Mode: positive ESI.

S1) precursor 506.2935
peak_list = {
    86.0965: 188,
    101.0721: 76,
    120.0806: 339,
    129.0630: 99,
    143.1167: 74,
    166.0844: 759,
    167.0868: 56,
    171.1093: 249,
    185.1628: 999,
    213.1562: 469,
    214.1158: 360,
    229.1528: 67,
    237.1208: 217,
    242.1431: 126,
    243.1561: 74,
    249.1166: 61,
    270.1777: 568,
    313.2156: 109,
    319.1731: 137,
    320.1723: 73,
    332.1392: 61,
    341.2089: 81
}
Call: Ion C25H40N5O6+, likely [M+H]+ of C25H39N5O6; structure open. Likely class: Polypeptides. tR 226 s.
Peaks:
- 341.2089 C22H29O3+
- 320.1723 C15H22N5O3+
- 319.1731 C16H23N4O3+
- 313.2156 C21H29O2+
- 249.1166 C8H17N4O5+
- 242.1431 C6H20N5O5+
- 229.1528 C11H21N2O3+
- 214.1158 C9H16N3O3+
- 166.0844 C9H12NO2+
- 143.1167 C7H15N2O+
- 120.0806 C8H10N+
- 86.0965 C5H12N+

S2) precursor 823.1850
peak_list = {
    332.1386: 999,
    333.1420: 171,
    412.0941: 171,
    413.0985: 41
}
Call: Best ion formula, uncertain: C34H37F2N6O12S2+. tR 226 s.
Ranked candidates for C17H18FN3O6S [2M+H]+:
- sulfociprofloxacin, O=C(O)c1cn(C2CC2)c2cc(N3CCN(S(=O)(=O)O)CC3)c(F)cc2c1=O: 30%
- other: 70%

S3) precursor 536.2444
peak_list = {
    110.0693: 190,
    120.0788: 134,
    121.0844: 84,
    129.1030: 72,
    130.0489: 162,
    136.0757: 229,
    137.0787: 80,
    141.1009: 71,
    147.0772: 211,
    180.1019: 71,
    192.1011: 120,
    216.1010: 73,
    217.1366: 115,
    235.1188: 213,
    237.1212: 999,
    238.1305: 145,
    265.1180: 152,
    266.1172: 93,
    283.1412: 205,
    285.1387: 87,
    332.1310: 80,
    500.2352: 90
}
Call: Small ions: 129.1030 C6H13N2O+, 121.0844 C5H13O3+. Formula: undetermined. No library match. tR 226 s.

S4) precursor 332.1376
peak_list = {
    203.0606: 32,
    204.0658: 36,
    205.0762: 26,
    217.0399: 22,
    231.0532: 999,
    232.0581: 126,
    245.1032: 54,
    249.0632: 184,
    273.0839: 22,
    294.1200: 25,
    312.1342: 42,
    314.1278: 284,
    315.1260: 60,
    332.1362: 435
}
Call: The ion is C17H19FN3O3+. A better scan would help confirm this. Much of the strong signal is not assigned to this ion. tR 228 s.

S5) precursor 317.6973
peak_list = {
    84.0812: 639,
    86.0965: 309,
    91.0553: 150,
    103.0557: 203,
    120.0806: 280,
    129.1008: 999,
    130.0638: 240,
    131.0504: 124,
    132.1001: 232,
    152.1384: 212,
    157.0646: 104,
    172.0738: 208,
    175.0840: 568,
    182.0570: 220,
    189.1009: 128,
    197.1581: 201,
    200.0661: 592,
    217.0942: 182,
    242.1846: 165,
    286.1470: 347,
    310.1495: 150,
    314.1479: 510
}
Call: Small ions: 86.0965 C5H12N+, 84.0812 C5H10N+. Often a marker: 86.0965 (leucine or isoleucine immonium), 84.0812 (lysine or pipecolate immonium); isomers are possible. Formula: undetermined. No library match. tR 229 s.

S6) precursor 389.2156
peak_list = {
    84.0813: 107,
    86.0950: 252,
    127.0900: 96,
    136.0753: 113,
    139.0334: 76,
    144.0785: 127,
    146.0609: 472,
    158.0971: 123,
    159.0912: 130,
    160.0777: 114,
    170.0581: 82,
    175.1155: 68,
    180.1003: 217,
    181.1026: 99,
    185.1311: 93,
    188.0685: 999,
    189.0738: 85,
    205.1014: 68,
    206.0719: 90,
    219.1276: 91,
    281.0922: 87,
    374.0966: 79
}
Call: Best ion formula, uncertain: C20H29N4O4+. tR 230 s.
Peaks:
- 205.1014 C16H13+
- 185.1311 C14H17+
- 180.1003 C10H14NO2+
- 159.0912 C10H11N2+
- 158.0971 C11H12N+
- 136.0753 C8H10NO+
- 86.0950 C5H12N+
- 84.0813 C5H10N+
Ranked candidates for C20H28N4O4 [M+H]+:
- CC(C)CC(NC(=O)C(C)N)C(=O)NC(Cc1c[nH]c2ccccc12)C(=O)O: 20%
- CC(C)CC(N)C(=O)NC(C)C(=O)NC(Cc1c[nH]c2ccccc12)C(=O)O: 11%
- CCC(C)C(N)C(=O)NC(C)C(=O)NC(Cc1c[nH]c2ccccc12)C(=O)O: 6%
- CCC(C)C(NC(=O)C(C)N)C(=O)NC(Cc1c[nH]c2ccccc12)C(=O)O: 4%
- other: 59%

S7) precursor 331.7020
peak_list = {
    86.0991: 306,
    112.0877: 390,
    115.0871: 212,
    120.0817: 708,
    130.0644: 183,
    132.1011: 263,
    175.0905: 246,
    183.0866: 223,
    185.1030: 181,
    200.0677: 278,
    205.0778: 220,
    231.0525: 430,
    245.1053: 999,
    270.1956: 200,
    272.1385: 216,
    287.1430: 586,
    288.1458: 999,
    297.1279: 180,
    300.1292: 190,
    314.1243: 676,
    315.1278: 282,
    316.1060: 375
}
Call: Small ions: 130.0644 C9H8N+, 115.0871 C5H11N2O+. Often a marker: 130.0644 (indole methylene); isomers are possible. Formula: undetermined. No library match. tR 231 s.

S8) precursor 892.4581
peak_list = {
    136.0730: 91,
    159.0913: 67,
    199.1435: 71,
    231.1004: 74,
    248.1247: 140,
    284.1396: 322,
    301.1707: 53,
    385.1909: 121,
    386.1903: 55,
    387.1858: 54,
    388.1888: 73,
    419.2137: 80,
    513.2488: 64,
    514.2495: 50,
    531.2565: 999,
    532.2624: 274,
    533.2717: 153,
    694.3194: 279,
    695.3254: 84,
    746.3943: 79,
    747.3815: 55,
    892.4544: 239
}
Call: [M+H]+ of C44H61N9O11; probably CC(C)C(N)C(=O)NC(C(=O)NC(Cc1ccc(O)cc1)C(=O)N1CCCC1C(=O)NC(Cc1c[nH]c2ccccc12)C(=O)NC(C(=O)NC(CCC(N)=O)C(=O)O)C(C)O)C(C)C or a near isomer. Likely class: Polypeptides. tR 232 s.
Peaks:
- 892.4544 precursor
- 746.3943 C38H52N9O7+
- 231.1004 C14H15O3+
- 199.1435 C10H19N2O2+
- 159.0913 C10H11N2+
Ranked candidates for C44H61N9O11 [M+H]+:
- CC(C)C(N)C(=O)NC(C(=O)NC(Cc1ccc(O)cc1)C(=O)N1CCCC1C(=O)NC(Cc1c[nH]c2ccccc12)C(=O)NC(C(=O)NC(CCC(N)=O)C(=O)O)C(C)O)C(C)C: 73%
- other: 27%

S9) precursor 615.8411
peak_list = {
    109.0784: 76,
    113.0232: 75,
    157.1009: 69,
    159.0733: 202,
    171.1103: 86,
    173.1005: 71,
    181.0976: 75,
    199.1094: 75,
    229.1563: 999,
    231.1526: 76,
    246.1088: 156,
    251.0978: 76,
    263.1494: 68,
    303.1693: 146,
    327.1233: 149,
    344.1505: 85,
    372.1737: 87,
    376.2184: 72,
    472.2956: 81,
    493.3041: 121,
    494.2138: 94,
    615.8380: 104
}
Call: Small ions: 157.1009 C12H13+, 113.0232 C5H5O3+. Formula: undetermined. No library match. tR 232 s.

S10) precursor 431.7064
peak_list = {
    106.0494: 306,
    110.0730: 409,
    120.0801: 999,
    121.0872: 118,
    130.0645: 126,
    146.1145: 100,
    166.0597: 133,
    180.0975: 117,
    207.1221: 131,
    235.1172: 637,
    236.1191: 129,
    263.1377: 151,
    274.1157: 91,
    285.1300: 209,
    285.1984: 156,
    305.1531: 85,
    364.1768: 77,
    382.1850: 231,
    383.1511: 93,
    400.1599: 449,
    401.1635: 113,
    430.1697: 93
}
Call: Small ions: 130.0645 C9H8N+, 120.0801 C8H10N+, 106.0494 C3H8NO3+. Often a marker: 120.0801 (phenylalanine immonium); isomers are possible. Formula: undetermined. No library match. tR 234 s.

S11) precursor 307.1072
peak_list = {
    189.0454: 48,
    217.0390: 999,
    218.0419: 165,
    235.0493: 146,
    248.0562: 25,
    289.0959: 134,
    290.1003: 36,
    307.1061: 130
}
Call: Ion C15H16FN2O4+, likely [M+H]+ of C15H15FN2O4; structure open. Likely class: Quinolines and derivatives. tR 234 s.
Peaks:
- 307.1061 precursor
- 289.0959 C15H14FN2O3+ (loss of H2O)
- 235.0493 C11H8FN2O3+ (loss of C4H8O)
- 217.0390 C11H6FN2O2+ (loss of C4H10O2)

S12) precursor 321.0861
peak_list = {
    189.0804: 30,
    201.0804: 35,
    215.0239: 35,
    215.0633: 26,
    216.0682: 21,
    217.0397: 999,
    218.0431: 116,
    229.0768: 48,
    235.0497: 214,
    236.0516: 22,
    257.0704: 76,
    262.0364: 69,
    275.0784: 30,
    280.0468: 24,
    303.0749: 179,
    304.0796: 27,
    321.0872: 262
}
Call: Reads as metal adduct ion. tR 237 s.

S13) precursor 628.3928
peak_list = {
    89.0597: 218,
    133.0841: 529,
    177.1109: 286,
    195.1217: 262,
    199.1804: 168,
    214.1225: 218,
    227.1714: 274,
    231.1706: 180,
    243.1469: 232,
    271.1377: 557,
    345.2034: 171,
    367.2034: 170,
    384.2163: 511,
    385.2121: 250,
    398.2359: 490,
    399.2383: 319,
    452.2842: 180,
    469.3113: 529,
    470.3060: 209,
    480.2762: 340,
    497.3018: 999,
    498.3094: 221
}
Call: Ion C29H54N7O8+, likely [M+H]+ of C29H53N7O8; structure open. A better scan would help confirm this. tR 237 s.
Peaks:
- 498.3094 C27H40N5O4+
- 497.3018 C23H41N6O6+
- 399.2383 C21H35O7+
- 384.2163 C12H30N7O7+
- 367.2034 C15H31N2O8+
- 243.1469 C15H19N2O+
- 231.1706 C11H23N2O3+
- 214.1225 C14H16NO+
- 199.1804 C11H23N2O+

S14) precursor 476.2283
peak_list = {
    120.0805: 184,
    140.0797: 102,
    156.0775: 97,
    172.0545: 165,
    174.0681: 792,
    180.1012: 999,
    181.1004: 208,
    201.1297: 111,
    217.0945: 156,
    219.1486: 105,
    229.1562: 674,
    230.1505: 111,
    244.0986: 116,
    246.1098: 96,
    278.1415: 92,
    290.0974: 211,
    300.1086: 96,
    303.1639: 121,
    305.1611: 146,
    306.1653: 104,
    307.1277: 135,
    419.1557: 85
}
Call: Best ion formula, uncertain: C19H34N5O9+. The call may need more than this one scan. tR 237 s.
Peaks:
- 306.1653 C12H24N3O6+
- 303.1639 C12H23N4O5+
- 290.0974 C10H16N3O7+
- 219.1486 C13H19N2O+
- 181.1004 C14H13+
- 180.1012 C10H14NO2+
- 140.0797 C6H10N3O+
- 120.0805 C8H10N+

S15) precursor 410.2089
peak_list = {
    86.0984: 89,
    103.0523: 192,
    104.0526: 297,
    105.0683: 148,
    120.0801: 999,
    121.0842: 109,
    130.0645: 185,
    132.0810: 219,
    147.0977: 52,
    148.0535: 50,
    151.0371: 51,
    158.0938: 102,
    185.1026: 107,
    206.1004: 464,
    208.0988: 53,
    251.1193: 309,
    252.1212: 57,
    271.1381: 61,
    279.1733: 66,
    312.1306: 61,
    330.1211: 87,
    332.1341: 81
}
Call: [M+H]+ of C20H31N3O4S; a weak lead is Met-Phe-Leu, CSCCC(N)C(=O)NC(Cc1ccccc1)C(=O)NC(CC(C)C)C(=O)O or something close to it. Likely class: Polypeptides. tR 238 s.
Peaks:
- 279.1733 C12H27N2O3S+
- 251.1193 C13H19N2OS+
- 208.0988 C8H18NO3S+
- 206.1004 C12H16NS+
- 148.0535 C4H10N3OS+
- 132.0810 C9H10N+
- 130.0645 C9H8N+
- 120.0801 C8H10N+
- 105.0683 C8H9+
- 104.0526 C4H10NS+
- 103.0523 C8H7+
Ranked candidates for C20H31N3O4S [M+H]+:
- Met-Phe-Leu, CSCCC(N)C(=O)NC(Cc1ccccc1)C(=O)NC(CC(C)C)C(=O)O: 51%
- Met-Phe-Ile, CCC(C)C(NC(=O)C(Cc1ccccc1)NC(=O)C(N)CCSC)C(=O)O: 6%
- other: 43%

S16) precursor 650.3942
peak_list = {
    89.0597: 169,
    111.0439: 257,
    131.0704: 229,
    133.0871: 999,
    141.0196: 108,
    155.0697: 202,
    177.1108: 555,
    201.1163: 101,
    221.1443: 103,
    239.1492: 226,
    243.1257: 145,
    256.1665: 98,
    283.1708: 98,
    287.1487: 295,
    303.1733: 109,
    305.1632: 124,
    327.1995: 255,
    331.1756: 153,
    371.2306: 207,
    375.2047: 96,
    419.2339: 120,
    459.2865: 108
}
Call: Best ion formula, uncertain: C28H60NO15+. A better scan would help confirm this. tR 239 s.
Peaks:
- 331.1756 C16H27O7+
- 327.1995 C14H31O8+
- 303.1733 C22H23O+
- 287.1487 C14H23O6+
- 256.1665 C17H22NO+
- 239.1492 C10H23O6+
- 177.1108 C8H17O4+
- 155.0697 C8H11O3+
- 131.0704 C6H11O3+
- 111.0439 C6H7O2+
- 89.0597 C4H9O2+

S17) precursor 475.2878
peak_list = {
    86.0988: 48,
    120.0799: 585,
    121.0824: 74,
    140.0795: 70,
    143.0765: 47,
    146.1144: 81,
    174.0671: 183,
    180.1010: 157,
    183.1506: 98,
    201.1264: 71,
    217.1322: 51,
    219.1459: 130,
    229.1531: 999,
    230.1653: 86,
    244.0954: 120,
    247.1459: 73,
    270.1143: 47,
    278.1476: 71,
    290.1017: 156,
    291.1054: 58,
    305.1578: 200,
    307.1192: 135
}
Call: Ion C25H39N4O5+, likely [M+H]+ of C25H38N4O5; structure open. A better scan would help confirm this. tR 240 s.
Peaks:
- 305.1578 C15H21N4O3+
- 290.1017 C15H16NO5+
- 278.1476 C14H20N3O3+
- 247.1459 C19H19+
- 244.0954 C14H14NO3+
- 230.1653 C14H20N3+
- 229.1531 C11H21N2O3+
- 217.1322 C13H17N2O+
- 201.1264 C14H17O+
- 180.1010 C10H14NO2+
- 120.0799 C8H10N+
Ranked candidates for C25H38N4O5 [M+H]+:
- CCC(C)C(NC(=O)C1CCCN1C(=O)C(Cc1ccccc1)NC(=O)C(N)C(C)C)C(=O)O (in silico): 10%
- CC(C)CC(NC(=O)C1CCCN1C(=O)C(Cc1ccccc1)NC(=O)C(N)C(C)C)C(=O)O (in silico): 4%
- other: 86%

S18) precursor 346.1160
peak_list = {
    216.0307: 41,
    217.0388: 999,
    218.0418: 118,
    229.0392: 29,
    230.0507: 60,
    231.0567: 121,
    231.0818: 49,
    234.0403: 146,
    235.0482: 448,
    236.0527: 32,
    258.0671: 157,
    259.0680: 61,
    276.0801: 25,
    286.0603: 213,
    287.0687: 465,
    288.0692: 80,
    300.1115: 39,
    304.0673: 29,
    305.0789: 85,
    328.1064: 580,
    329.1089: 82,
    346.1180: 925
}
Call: Tentatively 3-oxociprofloxacin, O=C1CN(c2cc3c(cc2F)c(=O)c(C(=O)O)cn3C2CC2)CCN1 (C17H16FN3O4, [M+H]+). Likely class: Quinolines and derivatives. tR 241 s.
Peaks:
- 346.1180 precursor
- 328.1064 C17H15FN3O3+ (loss of H2O)
- 287.0687 C16H12FO4+ (loss of CH5N3)
- 286.0603 C14H9FN3O3+ (loss of C3H8O)
- 231.0818 C14H12FO2+
- 231.0567 C12H8FN2O2+
Ranked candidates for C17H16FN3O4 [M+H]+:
- 3-oxociprofloxacin, O=C1CN(c2cc3c(cc2F)c(=O)c(C(=O)O)cn3C2CC2)CCN1: 70%
- other: 30%

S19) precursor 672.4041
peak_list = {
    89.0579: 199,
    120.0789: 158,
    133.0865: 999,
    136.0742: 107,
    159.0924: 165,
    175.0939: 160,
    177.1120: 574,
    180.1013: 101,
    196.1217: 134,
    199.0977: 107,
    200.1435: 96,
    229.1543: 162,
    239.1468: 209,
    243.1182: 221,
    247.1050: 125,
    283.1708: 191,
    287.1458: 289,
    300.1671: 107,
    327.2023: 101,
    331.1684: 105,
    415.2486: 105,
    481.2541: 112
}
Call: Small ions: 89.0579 C4H9O2+. Often a marker: 89.0579 (polyethylene glycol unit); isomers are possible. Formula: undetermined. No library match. tR 242 s.

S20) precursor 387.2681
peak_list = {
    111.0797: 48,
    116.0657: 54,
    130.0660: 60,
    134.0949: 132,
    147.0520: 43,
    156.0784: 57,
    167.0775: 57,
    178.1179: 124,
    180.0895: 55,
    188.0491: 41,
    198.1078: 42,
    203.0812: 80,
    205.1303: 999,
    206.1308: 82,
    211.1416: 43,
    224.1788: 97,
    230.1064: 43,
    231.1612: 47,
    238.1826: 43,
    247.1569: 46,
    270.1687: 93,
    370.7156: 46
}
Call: Best ion formula, uncertain: C20H36N4NaO2+. A better scan would help confirm this. tR 242 s.
Peaks:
- 205.1303 C10H18N2NaO+
- 167.0775 C6H12N2NaO2+
- 156.0784 C9H11NNa+
- 147.0520 C6H8N2NaO+
- 134.0949 C9H12N+
- 111.0797 C7H11O+

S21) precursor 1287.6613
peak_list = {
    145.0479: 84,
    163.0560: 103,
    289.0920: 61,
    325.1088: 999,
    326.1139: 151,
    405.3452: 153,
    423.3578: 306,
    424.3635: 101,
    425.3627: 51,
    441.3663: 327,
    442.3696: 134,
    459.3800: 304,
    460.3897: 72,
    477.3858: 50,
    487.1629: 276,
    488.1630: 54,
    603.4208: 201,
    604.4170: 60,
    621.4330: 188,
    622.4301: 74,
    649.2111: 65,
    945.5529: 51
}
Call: [M+H]+ of C60H102O29; a weak lead is CC(CCC(OC1OC(CO)C(O)C(O)C1OC1OC(CO)C(O)C(O)C1O)C(C)(C)O)C1CCC2(C)C3CC=C4C(CCC(OC5OC(COC6OC(COC7OC(CO)C(O)C(O)C7O)C(O)C(O)C6O)C(O)C(O)C5O)C4(C)C)C3(C)C(O)CC12C or something close to it. Likely class: Steroids and steroid derivatives. tR 243 s.
Peaks:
- 945.5529 C45H85O20+
- 459.3800 C30H51O3+
- 423.3578 C30H47O+
- 325.1088 C12H21O10+
- 289.0920 C12H17O8+
- 145.0479 C6H9O4+

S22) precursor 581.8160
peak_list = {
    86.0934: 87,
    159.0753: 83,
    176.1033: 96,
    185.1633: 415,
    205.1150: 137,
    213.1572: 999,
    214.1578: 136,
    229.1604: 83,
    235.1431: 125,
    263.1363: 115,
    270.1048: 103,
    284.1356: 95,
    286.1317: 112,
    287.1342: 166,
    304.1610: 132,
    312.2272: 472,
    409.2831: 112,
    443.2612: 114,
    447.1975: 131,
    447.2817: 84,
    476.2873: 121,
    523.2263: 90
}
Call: Formula: undetermined. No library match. tR 243 s.

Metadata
Listed for the study as a whole: Homo sapiens, Bacteria
Acquired on: Orbitrap Fusion
Preparation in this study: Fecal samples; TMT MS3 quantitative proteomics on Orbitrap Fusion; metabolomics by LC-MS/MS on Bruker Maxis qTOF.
Study design: Fecal samples from patients with ulcerative colitis of varying endoscopic severity were profiled by metabolomics and TMT metaproteomics. The design compares severity groups (UC 1 to 5) based on clinical endoscopic scores.
Dataset: UC Severity Multiomics MSV000082094
Keywords: Ulcerative Colitis, Metaproteomics, Quantitative Proteomics
